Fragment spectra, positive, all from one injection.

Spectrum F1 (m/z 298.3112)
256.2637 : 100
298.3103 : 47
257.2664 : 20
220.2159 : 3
Ion C19H40NO+, likely [M+H]+ of C19H39NO; structure open. This scan alone may not settle the call. (p = 0.86). It comes off at 7.9 min.
Fragment ions: 256.2637 = C16H34NO+; 298.3103 = precursor

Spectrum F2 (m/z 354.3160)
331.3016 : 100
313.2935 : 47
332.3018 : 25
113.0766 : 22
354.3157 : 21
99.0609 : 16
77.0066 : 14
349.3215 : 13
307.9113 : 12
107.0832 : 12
No formula scored well. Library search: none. It comes off at 7.9 min.

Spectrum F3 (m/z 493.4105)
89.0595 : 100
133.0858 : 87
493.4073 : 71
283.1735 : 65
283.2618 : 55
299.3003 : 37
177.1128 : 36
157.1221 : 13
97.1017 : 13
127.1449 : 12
Ion C27H57O7+, likely [M+H]+ of C27H56O7; structure open. (p = 0.90). It comes off at 7.6 min.
Chance of each structure for C27H56O7 [M+H]+: CCCCCCCCCCCCCCCOCCOCCOCCOCCOCCOCCO: 0.45; something else: 0.55
Fragment ions: 97.1017 = C7H13+; 157.1221 = C9H17O2+; 283.1735 = C12H27O7+; 493.4073 = precursor

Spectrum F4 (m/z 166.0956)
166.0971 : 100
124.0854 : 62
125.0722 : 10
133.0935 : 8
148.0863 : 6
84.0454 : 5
Neutral losses: C2H2O to 124.0854. Fragments with one fitting formula: 148.0863 C8H10N3+. No formula scored well. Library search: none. It comes off at 7.5 min.

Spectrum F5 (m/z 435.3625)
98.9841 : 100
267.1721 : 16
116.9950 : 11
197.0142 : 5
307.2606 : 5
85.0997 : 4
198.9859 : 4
[M+H]+ of C24H51O4P; best candidate, uncertain: Tris(2-ethylhexyl)phosphate, CCCCC(CC)COP(=O)(OCC(CC)CCCC)OCC(CC)CCCC. Class: Organic phosphoric acids and derivatives. (p = 0.68). It comes off at 7.8 min.
Chance of each structure for C24H51O4P [M+H]+: Tris(2-ethylhexyl)phosphate, CCCCC(CC)COP(=O)(OCC(CC)CCCC)OCC(CC)CCCC: 0.68; dodecyl dihexyl phosphate, CCCCCCCCCCCCOP(=O)(OCCCCCC)OCCCCCC: 0.05; something else: 0.27
Fragment ions: 98.9841 = H4O4P+; 267.1721 = C12H28O4P+

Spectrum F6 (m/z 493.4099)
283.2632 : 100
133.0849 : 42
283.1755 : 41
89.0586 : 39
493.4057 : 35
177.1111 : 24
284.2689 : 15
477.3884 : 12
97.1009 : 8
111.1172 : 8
Ion C27H57O7+, likely [M+H]+ of C27H56O7; structure open. (p = 0.90). It comes off at 7.6 min.
Chance of each structure for C27H56O7 [M+H]+: CCCCCCCCCCCCCCCOCCOCCOCCOCCOCCOCCO: 0.45; something else: 0.55
Fragment ions: 97.1009 = C7H13+; 111.1172 = C8H15+; 283.1755 = C12H27O7+; 493.4057 = precursor

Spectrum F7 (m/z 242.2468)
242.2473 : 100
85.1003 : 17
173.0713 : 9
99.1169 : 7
Tentative composition C15H32NO+. (p = 0.64). It comes off at 7.6 min.
Fragment ions: 85.1003 = C6H13+; 99.1169 = C7H15+; 242.2473 = precursor

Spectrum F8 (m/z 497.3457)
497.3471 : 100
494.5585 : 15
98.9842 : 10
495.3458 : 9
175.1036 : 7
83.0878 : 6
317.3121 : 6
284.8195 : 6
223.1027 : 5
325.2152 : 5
Tentative composition C28H49O7+. This scan alone may not settle the call. It comes off at 8.0 min.

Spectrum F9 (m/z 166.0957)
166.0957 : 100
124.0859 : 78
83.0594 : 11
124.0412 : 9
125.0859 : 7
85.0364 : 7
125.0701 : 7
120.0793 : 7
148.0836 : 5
Neutral losses: C2H2O to 124.0859. Fragments with one fitting formula: 124.0859 C6H10N3+, 83.0594 C4H7N2+. No formula scored well. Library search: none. It comes off at 7.8 min.

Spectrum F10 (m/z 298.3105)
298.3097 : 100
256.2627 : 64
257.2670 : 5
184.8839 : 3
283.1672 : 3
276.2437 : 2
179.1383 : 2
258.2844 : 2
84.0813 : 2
Ion C19H40NO+, likely [M+H]+ of C19H39NO; structure open. Class: Fatty Acyls. This scan alone may not settle the call. (p = 0.91). It comes off at 7.9 min.
Chance of each structure for C19H39NO [M+H]+: Hexadecanoic acid propylamide, CCCCCCCCCCCCCCCC(=O)NCCC: 0.20; N,N-dimethylheptadecanamide, CCCCCCCCCCCCCCCCC(=O)N(C)C: 0.10; something else: 0.70
Fragment ions: 256.2627 = C16H34NO+; 298.3097 = precursor

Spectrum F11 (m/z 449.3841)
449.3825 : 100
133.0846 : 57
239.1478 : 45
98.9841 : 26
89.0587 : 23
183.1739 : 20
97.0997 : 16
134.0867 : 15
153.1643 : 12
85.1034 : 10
Ion C25H53O6+, likely [M+H]+ of C25H52O6; structure open. It comes off at 7.7 min.

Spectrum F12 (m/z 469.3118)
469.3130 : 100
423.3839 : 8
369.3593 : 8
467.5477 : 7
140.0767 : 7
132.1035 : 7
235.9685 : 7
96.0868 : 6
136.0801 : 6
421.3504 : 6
Tentative composition C24H46NaO7+. Another ion of the same compound would help confirm this. It comes off at 7.5 min.

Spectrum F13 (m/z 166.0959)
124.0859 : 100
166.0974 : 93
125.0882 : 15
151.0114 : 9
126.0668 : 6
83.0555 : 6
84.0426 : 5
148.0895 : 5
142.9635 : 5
Neutral losses: C2H2O to 124.0859. Fragments with one fitting formula: 124.0859 C6H10N3+. No formula scored well. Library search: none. It comes off at 7.9 min.

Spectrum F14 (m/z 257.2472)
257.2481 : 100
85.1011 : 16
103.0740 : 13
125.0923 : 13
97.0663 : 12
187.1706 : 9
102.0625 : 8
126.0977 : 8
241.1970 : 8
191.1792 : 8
Ion C16H33O2+, likely [M+H]+ of C16H32O2; structure open. It comes off at 7.6 min.

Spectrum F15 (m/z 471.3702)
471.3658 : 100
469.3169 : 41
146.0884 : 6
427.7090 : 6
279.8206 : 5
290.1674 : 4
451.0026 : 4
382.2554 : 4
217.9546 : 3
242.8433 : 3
Tentative composition C27H51O6+. This scan alone may not settle the call. It comes off at 7.5 min.

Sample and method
Organism: Homo sapiens
MS platform: maXis impact HD
Preparation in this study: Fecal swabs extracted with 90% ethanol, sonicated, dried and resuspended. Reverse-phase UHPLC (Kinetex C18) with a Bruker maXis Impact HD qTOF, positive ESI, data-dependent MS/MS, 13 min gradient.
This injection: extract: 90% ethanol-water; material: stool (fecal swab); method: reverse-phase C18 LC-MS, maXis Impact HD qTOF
Title: American Gut Phase 1 - Metabolomics
MassIVE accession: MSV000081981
